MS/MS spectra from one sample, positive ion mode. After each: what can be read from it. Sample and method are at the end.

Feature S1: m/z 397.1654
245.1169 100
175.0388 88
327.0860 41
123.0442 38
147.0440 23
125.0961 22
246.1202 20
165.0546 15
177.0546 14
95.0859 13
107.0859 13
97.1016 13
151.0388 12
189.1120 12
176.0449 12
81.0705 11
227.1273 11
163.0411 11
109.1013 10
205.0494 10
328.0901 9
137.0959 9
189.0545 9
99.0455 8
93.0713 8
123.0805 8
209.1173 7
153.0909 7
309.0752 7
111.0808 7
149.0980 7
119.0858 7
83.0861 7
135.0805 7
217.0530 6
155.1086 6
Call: Candidate ion formulas, none certain: C23H25O6+, score 0.51. Under C23H25O6+: assigned ions: 327.0860 C18H15O6+, 309.0752 C18H13O5+, 245.1169 C15H17O3+, 227.1273 C12H19O4+, 209.1173 C12H17O3+, 205.0494 C11H9O4+, 189.1120 C9H17O4+, 189.0545 C11H9O3+, 177.0546 C10H9O3+, 175.0388 C10H7O3+, 165.0546 C9H9O3+, 153.0909 C9H13O2+, 151.0388 C8H7O3+, 147.0440 C9H7O2+, 137.0959 C9H13O+, 135.0805 C9H11O+, 123.0442 C7H7O2+, 119.0858 C9H11+, 111.0808 C7H11O+, 109.1013 C8H13+, 107.0859 C8H11+, 97.1016 C7H13+, 95.0859 C7H11+, 83.0861 C6H11+, 81.0705 C6H9+. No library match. Retention 3.9 min.

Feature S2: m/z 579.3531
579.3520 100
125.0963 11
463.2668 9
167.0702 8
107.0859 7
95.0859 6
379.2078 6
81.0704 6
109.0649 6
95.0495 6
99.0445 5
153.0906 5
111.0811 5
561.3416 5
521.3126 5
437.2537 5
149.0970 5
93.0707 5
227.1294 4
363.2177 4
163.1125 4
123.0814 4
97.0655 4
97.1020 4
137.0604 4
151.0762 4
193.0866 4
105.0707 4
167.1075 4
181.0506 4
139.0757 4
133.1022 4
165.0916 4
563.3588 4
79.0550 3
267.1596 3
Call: Ion formula probably C32H51O9+. This scan alone may not settle the call. Retention 3.9 min.
Assigned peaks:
  79.0550 C6H7+
  81.0704 C6H9+
  93.0707 C7H9+
  95.0495 C6H7O+
  95.0859 C7H11+
  97.0655 C6H9O+
  97.1020 C7H13+
  99.0445 C5H7O2+
  105.0707 C8H9+
  107.0859 C8H11+
  109.0649 C7H9O+
  111.0811 C7H11O+
  133.1022 C10H13+
  137.0604 C8H9O2+
  139.0757 C8H11O2+
  149.0970 C10H13O+
  151.0762 C9H11O2+
  153.0906 C9H13O2+
  163.1125 C11H15O+
  165.0916 C10H13O2+
  167.0702 C9H11O3+
  167.1075 C10H15O2+
  193.0866 C11H13O3+
  267.1596 C15H23O4+
  363.2177 C21H31O5+
  437.2537 C24H37O7+
  521.3126 C29H45O8+ (loss of C3H6O)
  561.3416 C32H49O8+ (loss of H2O)
  579.3520 C32H51O9+ precursor

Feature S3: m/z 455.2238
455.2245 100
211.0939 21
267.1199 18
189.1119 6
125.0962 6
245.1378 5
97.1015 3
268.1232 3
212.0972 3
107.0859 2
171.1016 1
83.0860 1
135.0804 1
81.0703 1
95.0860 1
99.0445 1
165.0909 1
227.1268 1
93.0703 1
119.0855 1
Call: Ion formula probably C21H36NaO9+. Retention 4.0 min.
Assigned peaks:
  81.0703 C6H9+
  83.0860 C6H11+
  93.0703 C7H9+
  95.0860 C7H11+
  97.1015 C7H13+
  99.0445 C5H7O2+
  107.0859 C8H11+
  119.0855 C9H11+
  135.0804 C9H11O+
  165.0909 C10H13O2+
  171.1016 C9H15O3+
  189.1119 C9H17O4+
  211.0939 C9H16NaO4+
  245.1378 C12H21O5+
  267.1199 C12H20NaO5+
  455.2245 C21H36NaO9+ precursor

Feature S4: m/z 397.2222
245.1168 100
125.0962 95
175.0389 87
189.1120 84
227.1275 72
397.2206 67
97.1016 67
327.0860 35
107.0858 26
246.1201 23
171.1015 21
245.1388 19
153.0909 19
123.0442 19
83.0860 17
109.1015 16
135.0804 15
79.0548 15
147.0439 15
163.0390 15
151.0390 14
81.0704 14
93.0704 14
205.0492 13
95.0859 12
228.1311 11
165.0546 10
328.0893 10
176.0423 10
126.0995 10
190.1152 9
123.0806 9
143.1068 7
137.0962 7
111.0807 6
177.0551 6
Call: Ion formula probably C21H33O7+. This ion alone may not settle the call. Retention 4.0 min.
Assigned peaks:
  79.0548 C6H7+
  81.0704 C6H9+
  83.0860 C6H11+
  93.0704 C7H9+
  95.0859 C7H11+
  97.1016 C7H13+
  107.0858 C8H11+
  109.1015 C8H13+
  111.0807 C7H11O+
  123.0442 C7H7O2+
  135.0804 C9H11O+
  137.0962 C9H13O+
  143.1068 C8H15O2+
  147.0439 C9H7O2+
  151.0390 C8H7O3+
  153.0909 C9H13O2+
  163.0390 C9H7O3+
  165.0546 C9H9O3+
  171.1015 C9H15O3+
  175.0389 C10H7O3+
  177.0551 C10H9O3+
  189.1120 C9H17O4+
  205.0492 C11H9O4+
  227.1275 C12H19O4+
  245.1388 C12H21O5+
  397.2206 C21H33O7+ precursor

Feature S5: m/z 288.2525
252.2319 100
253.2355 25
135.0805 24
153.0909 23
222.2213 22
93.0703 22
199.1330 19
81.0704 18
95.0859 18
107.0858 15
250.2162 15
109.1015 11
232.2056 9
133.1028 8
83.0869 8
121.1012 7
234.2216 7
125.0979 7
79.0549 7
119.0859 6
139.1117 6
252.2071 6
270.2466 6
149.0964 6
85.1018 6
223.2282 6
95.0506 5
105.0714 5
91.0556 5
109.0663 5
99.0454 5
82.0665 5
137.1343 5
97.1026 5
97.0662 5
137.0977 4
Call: C16H34NO3+; most likely C16H33NO3 as [M+H]+. No structure assigned. Retention 4.0 min.
Assigned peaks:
  79.0549 C6H7+
  81.0704 C6H9+
  85.1018 C6H13+
  93.0703 C7H9+
  95.0859 C7H11+
  107.0858 C8H11+
  109.1015 C8H13+
  119.0859 C9H11+
  121.1012 C9H13+
  135.0805 C9H11O+
  139.1117 C9H15O+
  149.0964 C10H13O+
  153.0909 C9H13O2+
  222.2213 C15H28N+ (loss of CH6O3)
  234.2216 C16H28N+ (loss of 3 H2O)
  252.2319 C16H30NO+ (loss of 2 H2O)

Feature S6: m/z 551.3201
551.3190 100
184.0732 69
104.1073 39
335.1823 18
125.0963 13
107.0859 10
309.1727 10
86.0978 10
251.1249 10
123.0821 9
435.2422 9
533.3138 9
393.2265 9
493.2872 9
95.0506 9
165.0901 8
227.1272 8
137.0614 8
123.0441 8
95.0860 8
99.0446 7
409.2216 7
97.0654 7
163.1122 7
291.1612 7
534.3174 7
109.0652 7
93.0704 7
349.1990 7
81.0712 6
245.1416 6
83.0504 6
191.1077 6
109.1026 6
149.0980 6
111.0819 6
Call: Fragments with one fitting formula: 163.1122 C11H15O+, 123.0441 C7H7O2+, 109.0652 C7H9O+, 107.0859 C8H11+, 104.1073 C5H14NO+, 99.0446 C5H7O2+, 97.0654 C6H9O+, 95.0860 C7H11+, 93.0704 C7H9+. Possible markers: 104.1073 (choline). Formula: undetermined. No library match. Retention 4.0 min.

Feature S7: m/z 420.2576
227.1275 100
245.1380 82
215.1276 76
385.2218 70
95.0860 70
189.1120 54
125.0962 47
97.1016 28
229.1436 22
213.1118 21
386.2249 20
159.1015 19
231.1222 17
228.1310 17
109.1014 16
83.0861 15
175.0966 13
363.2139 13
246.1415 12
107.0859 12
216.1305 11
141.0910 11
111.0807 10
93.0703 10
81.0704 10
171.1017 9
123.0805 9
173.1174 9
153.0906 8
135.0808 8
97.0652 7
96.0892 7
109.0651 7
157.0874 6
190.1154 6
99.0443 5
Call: Ion formula probably C20H38NO8+. Retention 4.0 min.
Assigned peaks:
  81.0704 C6H9+
  83.0861 C6H11+
  93.0703 C7H9+
  95.0860 C7H11+
  97.0652 C6H9O+
  97.1016 C7H13+
  99.0443 C5H7O2+
  107.0859 C8H11+
  109.0651 C7H9O+
  109.1014 C8H13+
  111.0807 C7H11O+
  135.0808 C9H11O+
  141.0910 C8H13O2+
  153.0906 C9H13O2+
  159.1015 C8H15O3+
  171.1017 C9H15O3+
  173.1174 C9H17O3+
  175.0966 C8H15O4+
  189.1120 C9H17O4+
  213.1118 C11H17O4+
  215.1276 C11H19O4+
  227.1275 C12H19O4+
  229.1436 C12H21O4+
  231.1222 C11H19O5+
  245.1380 C12H21O5+
  385.2218 C20H33O7+ (loss of H2O + NH3)

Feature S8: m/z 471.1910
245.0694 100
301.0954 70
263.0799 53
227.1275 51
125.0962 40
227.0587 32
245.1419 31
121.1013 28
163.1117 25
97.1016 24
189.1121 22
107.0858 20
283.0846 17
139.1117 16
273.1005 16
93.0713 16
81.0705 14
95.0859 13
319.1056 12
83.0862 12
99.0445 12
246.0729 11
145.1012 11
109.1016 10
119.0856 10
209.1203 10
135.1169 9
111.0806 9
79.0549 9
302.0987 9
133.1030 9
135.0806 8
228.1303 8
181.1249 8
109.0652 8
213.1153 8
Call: Fragments with one fitting formula: 163.1117 C11H15O+, 145.1012 C11H13+, 139.1117 C9H15O+, 135.1169 C10H15+, 135.0806 C9H11O+, 121.1013 C9H13+, 119.0856 C9H11+, 111.0806 C7H11O+, 109.1016 C8H13+, 109.0652 C7H9O+, 107.0858 C8H11+, 99.0445 C5H7O2+, 97.1016 C7H13+, 95.0859 C7H11+, 83.0862 C6H11+, 81.0705 C6H9+, 79.0549 C6H7+. Formula: undetermined. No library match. Retention 4.0 min.

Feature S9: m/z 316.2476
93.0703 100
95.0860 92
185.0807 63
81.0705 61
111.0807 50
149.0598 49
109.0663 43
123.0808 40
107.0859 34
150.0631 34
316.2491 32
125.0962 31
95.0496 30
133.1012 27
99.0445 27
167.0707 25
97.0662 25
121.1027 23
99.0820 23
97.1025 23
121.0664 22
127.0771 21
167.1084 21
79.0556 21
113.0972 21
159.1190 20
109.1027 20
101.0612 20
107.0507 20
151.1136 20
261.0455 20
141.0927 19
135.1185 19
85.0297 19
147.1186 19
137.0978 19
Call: C17H34NO4+; most likely C17H30O4 as [M+NH4]+. No structure assigned. Retention 4.0 min.

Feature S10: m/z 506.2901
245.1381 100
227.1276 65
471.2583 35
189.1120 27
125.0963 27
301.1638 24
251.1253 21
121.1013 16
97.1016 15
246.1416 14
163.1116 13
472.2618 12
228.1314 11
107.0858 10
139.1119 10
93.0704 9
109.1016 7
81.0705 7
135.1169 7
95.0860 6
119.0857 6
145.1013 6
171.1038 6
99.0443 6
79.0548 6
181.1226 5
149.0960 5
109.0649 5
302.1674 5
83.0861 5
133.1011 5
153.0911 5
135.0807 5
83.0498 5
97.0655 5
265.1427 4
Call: Fragments with one fitting formula: 163.1116 C11H15O+, 149.0960 C10H13O+, 145.1013 C11H13+, 139.1119 C9H15O+, 135.1169 C10H15+, 135.0807 C9H11O+, 133.1011 C10H13+, 121.1013 C9H13+, 119.0857 C9H11+, 109.1016 C8H13+, 109.0649 C7H9O+, 107.0858 C8H11+, 99.0443 C5H7O2+, 97.1016 C7H13+, 95.0860 C7H11+, 93.0704 C7H9+, 83.0861 C6H11+, 81.0705 C6H9+, 79.0548 C6H7+. Formula: undetermined. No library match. Retention 4.0 min.

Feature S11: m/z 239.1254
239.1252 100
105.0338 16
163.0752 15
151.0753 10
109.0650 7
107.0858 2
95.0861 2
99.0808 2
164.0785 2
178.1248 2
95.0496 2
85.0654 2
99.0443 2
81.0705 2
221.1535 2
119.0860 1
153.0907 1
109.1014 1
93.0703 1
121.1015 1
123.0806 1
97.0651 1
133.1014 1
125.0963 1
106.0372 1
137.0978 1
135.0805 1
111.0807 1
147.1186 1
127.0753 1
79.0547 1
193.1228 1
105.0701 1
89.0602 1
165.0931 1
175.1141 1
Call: Ion formula probably C11H20NaO4+. Retention 4.0 min.
Assigned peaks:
  79.0547 C6H7+
  81.0705 C6H9+
  85.0654 C5H9O+
  89.0602 C4H9O2+
  93.0703 C7H9+
  95.0496 C6H7O+
  95.0861 C7H11+
  97.0651 C6H9O+
  99.0443 C5H7O2+
  99.0808 C6H11O+
  105.0338 C7H5O+
  105.0701 C8H9+
  107.0858 C8H11+
  109.0650 C7H9O+
  109.1014 C8H13+
  111.0807 C7H11O+
  119.0860 C9H11+
  121.1015 C9H13+
  127.0753 C7H11O2+
  133.1014 C10H13+
  135.0805 C9H11O+
  151.0753 C9H11O2+ (loss of C2H9NaO2)
  153.0907 C9H13O2+ (loss of C2H7NaO2)
  239.1252 C11H20NaO4+ precursor

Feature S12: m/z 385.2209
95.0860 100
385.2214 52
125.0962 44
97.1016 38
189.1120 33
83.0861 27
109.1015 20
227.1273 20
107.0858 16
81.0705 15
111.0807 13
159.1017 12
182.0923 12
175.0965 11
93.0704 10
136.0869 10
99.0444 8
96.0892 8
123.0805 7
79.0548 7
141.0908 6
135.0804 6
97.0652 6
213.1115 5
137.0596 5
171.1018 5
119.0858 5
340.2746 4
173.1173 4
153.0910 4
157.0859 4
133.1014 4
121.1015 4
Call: Ion formula probably C20H33O7+. This ion alone may not settle the call. Retention 4.0 min.
Assigned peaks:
  79.0548 C6H7+
  81.0705 C6H9+
  83.0861 C6H11+
  93.0704 C7H9+
  95.0860 C7H11+
  97.0652 C6H9O+
  97.1016 C7H13+
  99.0444 C5H7O2+
  107.0858 C8H11+
  109.1015 C8H13+
  111.0807 C7H11O+
  119.0858 C9H11+
  121.1015 C9H13+
  133.1014 C10H13+
  135.0804 C9H11O+
  137.0596 C8H9O2+
  141.0908 C8H13O2+
  153.0910 C9H13O2+
  157.0859 C8H13O3+
  159.1017 C8H15O3+
  171.1018 C9H15O3+
  173.1173 C9H17O3+
  175.0965 C8H15O4+
  189.1120 C9H17O4+
  213.1115 C11H17O4+
  227.1273 C12H19O4+
  385.2214 C20H33O7+ precursor

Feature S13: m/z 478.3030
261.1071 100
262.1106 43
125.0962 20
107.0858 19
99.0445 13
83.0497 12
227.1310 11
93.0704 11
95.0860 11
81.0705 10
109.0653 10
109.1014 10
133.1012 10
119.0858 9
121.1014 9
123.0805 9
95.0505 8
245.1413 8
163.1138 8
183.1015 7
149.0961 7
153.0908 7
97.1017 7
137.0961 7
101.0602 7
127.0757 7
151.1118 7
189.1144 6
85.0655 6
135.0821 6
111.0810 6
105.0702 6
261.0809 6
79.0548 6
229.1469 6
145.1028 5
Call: Ion formula probably C23H44NO9+. Retention 4.0 min.

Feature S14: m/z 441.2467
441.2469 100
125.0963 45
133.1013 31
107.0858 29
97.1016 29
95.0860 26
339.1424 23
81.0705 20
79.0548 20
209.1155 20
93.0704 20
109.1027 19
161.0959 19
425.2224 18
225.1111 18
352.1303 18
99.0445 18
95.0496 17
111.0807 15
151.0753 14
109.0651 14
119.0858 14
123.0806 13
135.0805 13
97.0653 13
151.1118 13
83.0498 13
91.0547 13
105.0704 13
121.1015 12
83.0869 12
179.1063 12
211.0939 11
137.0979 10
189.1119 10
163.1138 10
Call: Fragments with one fitting formula: 151.1118 C10H15O+, 135.0805 C9H11O+, 133.1013 C10H13+, 121.1015 C9H13+, 119.0858 C9H11+, 111.0807 C7H11O+, 109.0651 C7H9O+, 107.0858 C8H11+, 105.0704 C8H9+, 99.0445 C5H7O2+, 97.1016 C7H13+, 97.0653 C6H9O+, 95.0860 C7H11+, 95.0496 C6H7O+, 93.0704 C7H9+, 91.0547 C7H7+, 83.0498 C5H7O+, 81.0705 C6H9+, 79.0548 C6H7+. Possible markers: 91.0547 (benzyl or tropylium). Formula: undetermined. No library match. Retention 4.1 min.

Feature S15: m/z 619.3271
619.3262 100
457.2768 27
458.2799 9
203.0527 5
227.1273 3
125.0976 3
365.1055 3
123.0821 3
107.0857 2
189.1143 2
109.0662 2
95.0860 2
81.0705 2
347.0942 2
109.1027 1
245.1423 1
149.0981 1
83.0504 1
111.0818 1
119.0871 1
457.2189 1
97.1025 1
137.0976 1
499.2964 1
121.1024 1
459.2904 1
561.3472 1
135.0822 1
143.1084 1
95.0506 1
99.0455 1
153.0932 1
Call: Fragments with one fitting formula: 107.0857 C8H11+, 95.0860 C7H11+, 81.0705 C6H9+. Formula: undetermined. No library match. Retention 4.1 min.

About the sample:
Listed for the study as a whole: Homo sapiens, environmental samples
Instrument: Orbitrap (Q-Exactive)
Preparation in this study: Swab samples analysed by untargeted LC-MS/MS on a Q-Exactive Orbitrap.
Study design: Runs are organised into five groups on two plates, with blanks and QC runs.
Material: swab
